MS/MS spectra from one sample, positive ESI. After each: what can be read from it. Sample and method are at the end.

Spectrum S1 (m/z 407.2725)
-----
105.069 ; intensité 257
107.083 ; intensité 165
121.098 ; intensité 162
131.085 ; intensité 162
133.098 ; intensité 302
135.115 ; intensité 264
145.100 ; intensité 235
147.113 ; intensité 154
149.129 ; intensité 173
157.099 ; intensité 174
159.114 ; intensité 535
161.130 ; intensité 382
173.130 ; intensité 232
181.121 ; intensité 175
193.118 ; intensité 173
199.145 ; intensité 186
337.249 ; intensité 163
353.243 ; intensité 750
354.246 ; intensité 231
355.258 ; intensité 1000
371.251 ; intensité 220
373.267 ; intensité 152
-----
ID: Composition C24H39O5+; not identified further. This scan alone may not settle the call. Retention 5.1 min.

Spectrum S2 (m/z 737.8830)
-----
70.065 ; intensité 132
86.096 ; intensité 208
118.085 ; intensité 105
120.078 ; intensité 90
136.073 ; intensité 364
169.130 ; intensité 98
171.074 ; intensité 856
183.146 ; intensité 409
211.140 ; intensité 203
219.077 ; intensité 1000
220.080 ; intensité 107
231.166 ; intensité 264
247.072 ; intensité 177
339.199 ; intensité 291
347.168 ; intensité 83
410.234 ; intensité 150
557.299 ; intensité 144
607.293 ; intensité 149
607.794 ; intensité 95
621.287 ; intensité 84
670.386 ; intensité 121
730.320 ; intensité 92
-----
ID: Small ions: 118.085 C5H12NO2+, 86.096 C5H12N+, 70.065 C4H8N+. Commonly read as 86.096 (leucine or isoleucine immonium), though other structures fit. No formula scored well. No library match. Retention 5.1 min.

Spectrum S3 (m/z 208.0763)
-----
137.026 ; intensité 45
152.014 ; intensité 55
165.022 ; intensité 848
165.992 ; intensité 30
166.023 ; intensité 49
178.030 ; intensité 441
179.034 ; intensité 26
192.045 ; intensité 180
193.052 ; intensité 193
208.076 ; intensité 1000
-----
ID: Composition C11H14NOS+; not identified further. This scan alone may not settle the call. Retention 5.1 min.

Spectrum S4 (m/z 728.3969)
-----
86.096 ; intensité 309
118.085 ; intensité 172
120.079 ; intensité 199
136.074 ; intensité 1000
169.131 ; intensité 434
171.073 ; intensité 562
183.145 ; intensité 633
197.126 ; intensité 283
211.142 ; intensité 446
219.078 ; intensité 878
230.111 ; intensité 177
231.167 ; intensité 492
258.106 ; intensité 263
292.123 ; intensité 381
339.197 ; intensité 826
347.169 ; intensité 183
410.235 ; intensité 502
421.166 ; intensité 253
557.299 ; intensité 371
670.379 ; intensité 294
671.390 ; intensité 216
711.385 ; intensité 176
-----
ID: Small ions: 118.085 C5H12NO2+, 86.096 C5H12N+. Commonly read as 86.096 (leucine or isoleucine immonium), though other structures fit. No formula scored well. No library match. Retention 5.1 min.

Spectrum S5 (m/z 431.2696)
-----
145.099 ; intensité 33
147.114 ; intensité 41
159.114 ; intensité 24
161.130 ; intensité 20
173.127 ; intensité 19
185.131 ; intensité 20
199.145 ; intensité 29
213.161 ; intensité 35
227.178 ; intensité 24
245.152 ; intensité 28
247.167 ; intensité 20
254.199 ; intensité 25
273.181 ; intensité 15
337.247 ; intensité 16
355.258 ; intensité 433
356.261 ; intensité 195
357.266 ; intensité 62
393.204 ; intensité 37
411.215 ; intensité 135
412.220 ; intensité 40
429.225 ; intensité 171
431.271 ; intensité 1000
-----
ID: Composition C24H40NaO5+; not identified further. This scan alone may not settle the call. Retention 5.2 min.

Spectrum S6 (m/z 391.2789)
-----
105.069 ; intensité 74 [C8H9+]
107.084 ; intensité 96 [C8H11+]
119.084 ; intensité 105 [C9H11+]
133.100 ; intensité 121 [C10H13+]
145.099 ; intensité 135
147.114 ; intensité 137
157.098 ; intensité 75
159.114 ; intensité 170
161.130 ; intensité 118 [C12H17+]
175.146 ; intensité 66 [C13H19+]
193.119 ; intensité 75 [C12H17O2+ (C12H22O2 lost)]
199.145 ; intensité 101
207.135 ; intensité 69
213.160 ; intensité 288
215.175 ; intensité 73
227.177 ; intensité 67 [C17H23+ (C7H16O4 lost)]
247.166 ; intensité 111 [C16H23O2+ (C8H16O2 lost)]
259.165 ; intensité 75
261.181 ; intensité 75
337.247 ; intensité 85 [C24H33O+ (3 H2O lost)]
355.258 ; intensité 1000 [C24H35O2+ (2 H2O lost)]
356.261 ; intensité 194
-----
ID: Composition C24H39O4+; not identified further. This scan alone may not settle the call. Retention 5.2 min.
Possible structures (probability): 3beta,6beta-Dihydroxychol-4-en-24-oic Acid, CC(CCC(=O)O)C1CCC2C3CC(O)C4=CC(O)CCC4(C)C3CCC12C as [M+H]+ 8%; 3beta,7beta-Dihydroxychol-5-en-24-oic Acid, CC(CCC(=O)O)C1CCC2C3C(O)C=C4CC(O)CCC4(C)C3CCC12C as [M+H]+ 4%; Muricholic acid, CC(CCC(=O)O)C1CCC2C3C(O)C(O)C4CC(O)CCC4(C)C3CCC12C as [M+H-H2O]+ 4%; not listed 84%

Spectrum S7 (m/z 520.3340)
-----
86.095 ; intensité 42 [C5H12N+]
104.106 ; intensité 193 [C5H14NO+]
124.998 ; intensité 53 [C2H6O4P+]
184.071 ; intensité 1000 [C5H15NO4P+]
185.074 ; intensité 77
337.270 ; intensité 41 [C21H37O3+ (C5H14NO4P lost)]
502.325 ; intensité 31
520.334 ; intensité 182 [precursor]
-----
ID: Tentatively the lipid LPC 18:2 (C26H50NO7P, [M+H]+). Retention 6.3 min.

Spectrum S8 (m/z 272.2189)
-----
67.055 ; intensité 41 [C5H7+]
71.085 ; intensité 84 [C5H11+]
81.070 ; intensité 86 [C6H9+ (C9H21NO3 lost)]
85.099 ; intensité 52
90.054 ; intensité 1000 [C3H8NO2+ (C12H22O lost)]
95.085 ; intensité 281 [C7H11+ (C8H19NO3 lost)]
109.100 ; intensité 170 [C8H13+ (C7H17NO3 lost)]
110.104 ; intensité 41
123.114 ; intensité 75
183.175 ; intensité 96 [C12H23O+ (C3H7NO2 lost)]
270.312 ; intensité 99
-----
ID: [M+H]+ of C15H29NO3; probably 2-(dodecanoylamino)propanoic acid, CCCCCCCCCCCC(=O)NC(C)C(=O)O or a near isomer. Class: Carboxylic acids and derivatives. This scan alone may not settle the call. Retention 6.4 min.
Possible structures for C15H29NO3 [M+H]+ (probability): 2-(dodecanoylamino)propanoic acid, CCCCCCCCCCCC(=O)NC(C)C(=O)O 33%; N-Dodecanoyl-N-methylglycine, CCCCCCCCCCCC(=O)N(C)CC(=O)O 14%; not listed 53%

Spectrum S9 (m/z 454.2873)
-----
282.277 ; intensité 148 [C18H36NO+ (C3H9O6P lost)]
283.280 ; intensité 40
313.270 ; intensité 1000 [C19H37O3+ (C2H8NO4P lost)]
314.273 ; intensité 208
315.280 ; intensité 33
-----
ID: Likely formula C21H44NO7P ([M+H]+, ion C21H45NO7P+). Class: Glycerophospholipids. This scan alone may not settle the call. Retention 6.4 min.

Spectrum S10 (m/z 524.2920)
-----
88.037 ; intensité 52
95.083 ; intensité 35
98.982 ; intensité 46 [H4O4P+]
109.101 ; intensité 32
135.115 ; intensité 32
155.008 ; intensité 142 [C3H8O5P+]
173.020 ; intensité 89 [C3H10O6P+]
184.072 ; intensité 107 [C5H15NO4P+]
265.248 ; intensité 73
335.205 ; intensité 33
339.285 ; intensité 1000 [C21H39O3+ (C3H8NO6P lost)]
340.290 ; intensité 332
352.279 ; intensité 111
353.197 ; intensité 81
353.284 ; intensité 33
-----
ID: Likely formula C24H46NO9P ([M+H]+, ion C24H47NO9P+). This scan alone may not settle the call. Retention 6.5 min.

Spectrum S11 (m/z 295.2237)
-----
79.054 ; intensité 126 [C6H7+]
81.069 ; intensité 139 [C6H9+]
91.054 ; intensité 213 [C7H7+]
93.068 ; intensité 479 [C7H9+]
95.049 ; intensité 190 [C6H7O+]
95.083 ; intensité 305
97.064 ; intensité 203 [C6H9O+ (C12H22O2 lost)]
105.068 ; intensité 298 [C8H9+ (C10H22O3 lost)]
107.083 ; intensité 194
109.099 ; intensité 269
119.083 ; intensité 202
133.100 ; intensité 140 [C10H13+ (C8H18O3 lost)]
137.095 ; intensité 182 [C9H13O+ (C9H18O2 lost)]
147.112 ; intensité 131
151.110 ; intensité 1000 [C10H15O+ (C8H16O2 lost)]
152.111 ; intensité 134
153.124 ; intensité 126
161.130 ; intensité 264
163.109 ; intensité 261
165.125 ; intensité 135 [C11H17O+ (C7H14O2 lost)]
179.142 ; intensité 275 [C12H19O+ (C6H12O2 lost)]
277.212 ; intensité 217 [C18H29O2+ (H2O lost)]
-----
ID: Best ion formula, uncertain: C18H31O3+. Retention 6.8 min.

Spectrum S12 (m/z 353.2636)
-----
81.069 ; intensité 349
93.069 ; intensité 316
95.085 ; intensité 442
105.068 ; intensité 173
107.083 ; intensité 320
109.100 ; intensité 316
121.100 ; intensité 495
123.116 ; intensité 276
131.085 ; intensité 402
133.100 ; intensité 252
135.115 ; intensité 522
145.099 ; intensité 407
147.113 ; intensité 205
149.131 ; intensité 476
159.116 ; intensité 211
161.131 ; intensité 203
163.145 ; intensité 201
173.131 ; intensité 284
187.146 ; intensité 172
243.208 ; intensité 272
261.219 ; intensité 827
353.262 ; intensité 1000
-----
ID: Formula candidates: C21H37O4+ 0.25. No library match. Retention 7.1 min.

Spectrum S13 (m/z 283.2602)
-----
69.070 ; intensité 294 [C5H9+]
79.053 ; intensité 194 [C6H7+]
81.069 ; intensité 255 [C6H9+]
83.085 ; intensité 669 [C6H11+]
93.070 ; intensité 609 [C7H9+ (C11H26O2 lost)]
95.085 ; intensité 713 [C7H11+ (C11H24O2 lost)]
97.064 ; intensité 529 [C6H9O+ (C12H26O lost)]
97.100 ; intensité 553 [C7H13+ (C11H22O2 lost)]
107.084 ; intensité 860 [C8H11+ (C10H24O2 lost)]
109.101 ; intensité 398 [C8H13+ (C10H22O2 lost)]
111.079 ; intensité 311 [C7H11O+ (C11H24O lost)]
111.116 ; intensité 203 [C8H15+ (C10H20O2 lost)]
121.099 ; intensité 758 [C9H13+ (C9H22O2 lost)]
125.094 ; intensité 356 [C8H13O+ (C10H22O lost)]
135.115 ; intensité 1000 [C10H15+ (C8H20O2 lost)]
139.108 ; intensité 318
149.131 ; intensité 464 [C11H17+ (C7H18O2 lost)]
153.125 ; intensité 205
163.145 ; intensité 399
167.141 ; intensité 185 [C11H19O+ (C7H16O lost)]
191.178 ; intensité 164
247.241 ; intensité 161 [C18H31+ (2 H2O lost)]
-----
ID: Likely formula C18H34O2 ([M+H]+, ion C18H35O2+). Class: Fatty Acyls. Retention 7.2 min.

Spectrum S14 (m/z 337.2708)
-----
67.055 ; intensité 59 [C5H7+]
79.054 ; intensité 84 [C6H7+]
81.069 ; intensité 359 [C6H9+]
83.086 ; intensité 52 [C6H11+]
91.054 ; intensité 107 [C7H7+]
93.069 ; intensité 105 [C7H9+]
95.085 ; intensité 432 [C7H11+]
97.064 ; intensité 56 [C6H9O+]
105.069 ; intensité 137 [C8H9+]
107.084 ; intensité 122 [C8H11+]
109.100 ; intensité 293 [C8H13+]
119.084 ; intensité 124 [C9H11+]
121.099 ; intensité 104 [C9H13+]
123.116 ; intensité 111 [C9H15+]
133.100 ; intensité 166 [C10H13+]
135.116 ; intensité 129 [C10H15+]
147.115 ; intensité 127 [C11H15+ (C10H22O3 lost)]
149.130 ; intensité 57
161.132 ; intensité 111 [C12H17+ (C9H20O3 lost)]
175.145 ; intensité 78
263.234 ; intensité 106 [C18H31O+ (C3H6O2 lost)]
337.271 ; intensité 1000 [precursor]
-----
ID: Tentatively the lipid MG 18:2 (C21H38O4, [M+H-H2O]+). Retention 7.5 min.

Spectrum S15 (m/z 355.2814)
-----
81.070 ; intensité 537 [C6H9+]
93.070 ; intensité 210 [C7H9+]
95.085 ; intensité 937 [C7H11+]
105.069 ; intensité 211 [C8H9+]
107.084 ; intensité 287 [C8H11+]
109.100 ; intensité 716 [C8H13+]
119.083 ; intensité 278
121.100 ; intensité 330 [C9H13+]
123.115 ; intensité 345 [C9H15+]
133.100 ; intensité 449 [C10H13+]
135.115 ; intensité 290 [C10H15+]
137.132 ; intensité 242 [C10H17+]
147.116 ; intensité 364 [C11H15+]
149.131 ; intensité 261 [C11H17+]
151.148 ; intensité 153 [C11H19+]
161.131 ; intensité 443 [C12H17+ (C9H22O4 lost)]
163.147 ; intensité 325 [C12H19+ (C9H20O4 lost)]
175.146 ; intensité 295 [C13H19+ (C8H20O4 lost)]
189.162 ; intensité 158 [C14H21+ (C7H18O4 lost)]
245.224 ; intensité 695 [C18H29+ (C3H10O4 lost)]
263.234 ; intensité 1000 [C18H31O+ (C3H8O3 lost)]
337.270 ; intensité 426 [C21H37O3+ (H2O lost)]
-----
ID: Likely formula C21H38O4 ([M+H]+, ion C21H39O4+). Retention 7.5 min.

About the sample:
Organism or sample type: Mus musculus
Instrument: impact
Study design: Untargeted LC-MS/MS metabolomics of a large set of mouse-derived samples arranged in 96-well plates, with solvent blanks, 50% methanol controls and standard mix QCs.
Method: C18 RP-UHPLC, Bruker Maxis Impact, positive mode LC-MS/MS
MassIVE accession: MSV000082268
